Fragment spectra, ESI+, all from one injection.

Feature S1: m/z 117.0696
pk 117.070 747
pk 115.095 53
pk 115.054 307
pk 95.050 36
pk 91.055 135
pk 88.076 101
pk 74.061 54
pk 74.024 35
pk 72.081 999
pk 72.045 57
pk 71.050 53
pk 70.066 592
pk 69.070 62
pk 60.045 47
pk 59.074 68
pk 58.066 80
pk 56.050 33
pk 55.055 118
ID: Fragments with one fitting formula: 115.054 C9H7+, 91.055 C7H7+, 69.070 C5H9+, 55.055 C4H7+. Observed at 25 s.

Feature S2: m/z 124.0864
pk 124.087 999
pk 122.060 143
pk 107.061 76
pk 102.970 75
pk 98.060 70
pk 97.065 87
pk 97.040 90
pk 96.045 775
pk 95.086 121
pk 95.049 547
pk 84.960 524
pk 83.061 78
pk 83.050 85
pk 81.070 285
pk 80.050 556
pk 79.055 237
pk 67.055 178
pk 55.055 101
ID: Ion C6H10N3+, likely [M+H]+ of C6H9N3; structure open. Observed at 25 s.

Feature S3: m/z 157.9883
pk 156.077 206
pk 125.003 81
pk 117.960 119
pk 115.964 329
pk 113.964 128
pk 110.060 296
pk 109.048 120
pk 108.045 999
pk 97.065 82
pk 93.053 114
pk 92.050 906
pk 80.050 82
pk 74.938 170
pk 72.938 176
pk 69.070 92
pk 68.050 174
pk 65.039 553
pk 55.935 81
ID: Unknown. Observed at 25 s.

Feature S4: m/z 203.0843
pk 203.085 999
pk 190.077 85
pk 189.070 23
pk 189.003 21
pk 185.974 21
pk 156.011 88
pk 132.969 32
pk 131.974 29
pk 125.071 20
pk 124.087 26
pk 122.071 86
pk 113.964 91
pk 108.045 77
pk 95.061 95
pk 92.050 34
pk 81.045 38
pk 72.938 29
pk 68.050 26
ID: Fragments with one fitting formula: 125.071 C6H9N2O+, 124.087 C6H10N3+, 95.061 C5H7N2+, 81.045 C4H5N2+, 68.050 C4H6N+. Tentative formulas, best first: C8H15N2O2S+ (46% of fragment height). Observed at 26 s.

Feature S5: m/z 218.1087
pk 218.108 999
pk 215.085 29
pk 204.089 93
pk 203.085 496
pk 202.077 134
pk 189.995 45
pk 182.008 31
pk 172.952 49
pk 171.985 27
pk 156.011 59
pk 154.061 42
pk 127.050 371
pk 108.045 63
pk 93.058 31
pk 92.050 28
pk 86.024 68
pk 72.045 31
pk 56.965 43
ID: Unassigned. Observed at 26 s.

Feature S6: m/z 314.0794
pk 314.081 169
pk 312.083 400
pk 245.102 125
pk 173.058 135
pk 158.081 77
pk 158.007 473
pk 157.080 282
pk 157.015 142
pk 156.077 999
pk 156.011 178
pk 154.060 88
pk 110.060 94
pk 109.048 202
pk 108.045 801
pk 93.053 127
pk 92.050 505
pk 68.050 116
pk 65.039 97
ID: Fragments with one fitting formula: 156.077 C6H10N3O2+, 154.060 C6H8N3O2+, 110.060 C6H8NO+, 108.045 C6H6NO+, 92.050 C6H6N+, 68.050 C4H6N+, 65.039 C5H5+. Observed at 27 s.

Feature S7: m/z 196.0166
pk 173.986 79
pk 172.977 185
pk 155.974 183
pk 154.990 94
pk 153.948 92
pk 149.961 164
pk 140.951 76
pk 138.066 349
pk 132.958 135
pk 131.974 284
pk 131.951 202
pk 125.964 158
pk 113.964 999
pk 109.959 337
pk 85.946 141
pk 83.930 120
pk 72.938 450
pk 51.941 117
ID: Likely inorganic or metal-containing ion. Observed at 27 s.

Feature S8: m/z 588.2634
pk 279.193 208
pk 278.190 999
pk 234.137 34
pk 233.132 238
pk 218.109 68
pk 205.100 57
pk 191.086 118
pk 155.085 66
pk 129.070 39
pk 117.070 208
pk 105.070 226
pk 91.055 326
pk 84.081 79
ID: Fragments with one fitting formula: 155.085 C12H11+, 117.070 C9H9+, 105.070 C8H9+, 91.055 C7H7+, 84.081 C5H10N+. Possible markers: 91.055 (benzyl or tropylium). Observed at 27 s.

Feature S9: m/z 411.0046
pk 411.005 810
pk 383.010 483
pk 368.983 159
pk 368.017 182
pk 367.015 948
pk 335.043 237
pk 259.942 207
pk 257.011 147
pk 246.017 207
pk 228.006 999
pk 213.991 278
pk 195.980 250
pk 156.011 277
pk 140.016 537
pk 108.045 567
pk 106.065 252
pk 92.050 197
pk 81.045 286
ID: Mass differences fit CO to 383.010, CO2 to 367.015. Fragments with one fitting formula: 108.045 C6H6NO+, 106.065 C7H8N+, 92.050 C6H6N+, 81.045 C4H5N2+. Tentative formulas, best first: C16H12ClN2O7S+ (96% of fragment height). Observed at 27 s.

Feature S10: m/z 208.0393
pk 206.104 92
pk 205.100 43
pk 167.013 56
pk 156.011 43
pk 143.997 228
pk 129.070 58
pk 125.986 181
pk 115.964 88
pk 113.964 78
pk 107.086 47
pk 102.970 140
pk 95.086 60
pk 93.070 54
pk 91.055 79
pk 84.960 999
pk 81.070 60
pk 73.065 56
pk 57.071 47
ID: Likely inorganic or metal-containing ion. This scan alone may not settle the call. Observed at 28 s.

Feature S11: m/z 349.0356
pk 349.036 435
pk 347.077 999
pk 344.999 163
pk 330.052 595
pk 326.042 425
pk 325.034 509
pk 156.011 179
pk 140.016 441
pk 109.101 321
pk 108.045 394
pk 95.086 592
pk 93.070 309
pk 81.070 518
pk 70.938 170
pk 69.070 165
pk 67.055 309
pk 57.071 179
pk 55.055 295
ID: Fragments with one fitting formula: 109.101 C8H13+, 108.045 C6H6NO+, 95.086 C7H11+, 93.070 C7H9+, 81.070 C6H9+, 69.070 C5H9+, 67.055 C5H7+, 57.071 C4H9+, 55.055 C4H7+. Observed at 28 s.

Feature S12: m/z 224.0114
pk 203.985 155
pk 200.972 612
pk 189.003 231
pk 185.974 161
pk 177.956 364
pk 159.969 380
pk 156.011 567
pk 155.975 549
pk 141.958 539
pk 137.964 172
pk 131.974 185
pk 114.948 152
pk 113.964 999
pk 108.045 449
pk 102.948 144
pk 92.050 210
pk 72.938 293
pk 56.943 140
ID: Likely inorganic or metal-containing ion. Observed at 28 s.

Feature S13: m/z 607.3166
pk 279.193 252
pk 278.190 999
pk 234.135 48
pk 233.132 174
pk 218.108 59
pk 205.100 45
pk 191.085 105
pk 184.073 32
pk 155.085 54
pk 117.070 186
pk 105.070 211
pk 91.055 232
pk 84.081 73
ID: Fragments with one fitting formula: 155.085 C12H11+, 117.070 C9H9+, 105.070 C8H9+, 91.055 C7H7+, 84.081 C5H10N+. Possible markers: 91.055 (benzyl or tropylium). Observed at 29 s.

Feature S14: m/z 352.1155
pk 352.114 999 <C18H19NNaO5+ precursor>
pk 350.098 42
pk 334.104 76 <C18H17NNaO4+ (loss of H2O)>
pk 330.053 31
pk 156.012 14
pk 140.016 53
pk 109.101 15 <C8H13+>
pk 108.045 32 <C6H6NO+>
pk 95.086 38 <C7H11+>
pk 84.960 42
pk 83.086 31 <C6H11+>
pk 81.070 35 <C6H9+>
pk 71.086 17 <C5H11+>
pk 69.070 28 <C5H9+>
pk 67.055 15 <C5H7+>
pk 57.071 39 <C4H9+>
pk 56.965 16
pk 55.055 32 <C4H7+>
ID: Tentative composition C18H19NNaO5+. Observed at 29 s.

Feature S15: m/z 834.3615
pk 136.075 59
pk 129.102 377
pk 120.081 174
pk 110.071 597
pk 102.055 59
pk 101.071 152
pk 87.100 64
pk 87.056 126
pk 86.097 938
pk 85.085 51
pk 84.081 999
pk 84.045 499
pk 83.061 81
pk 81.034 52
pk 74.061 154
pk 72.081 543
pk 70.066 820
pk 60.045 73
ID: Fragments with one fitting formula: 129.102 C6H13N2O+, 120.081 C8H10N+, 110.071 C5H8N3+, 102.055 C4H8NO2+, 101.071 C4H9N2O+, 87.056 C3H7N2O+, 86.097 C5H12N+, 84.081 C5H10N+, 84.045 C4H6NO+, 83.061 C4H7N2+, 81.034 C5H5O+, 74.061 C3H8NO+, 72.081 C4H10N+, 70.066 C4H8N+, 60.045 C2H6NO+. Possible markers: 120.081 (phenylalanine immonium), 110.071 (histidine immonium), 86.097 (leucine or isoleucine immonium). Observed at 30 s.

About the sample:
Instrument: Q Exactive Plus
Preparation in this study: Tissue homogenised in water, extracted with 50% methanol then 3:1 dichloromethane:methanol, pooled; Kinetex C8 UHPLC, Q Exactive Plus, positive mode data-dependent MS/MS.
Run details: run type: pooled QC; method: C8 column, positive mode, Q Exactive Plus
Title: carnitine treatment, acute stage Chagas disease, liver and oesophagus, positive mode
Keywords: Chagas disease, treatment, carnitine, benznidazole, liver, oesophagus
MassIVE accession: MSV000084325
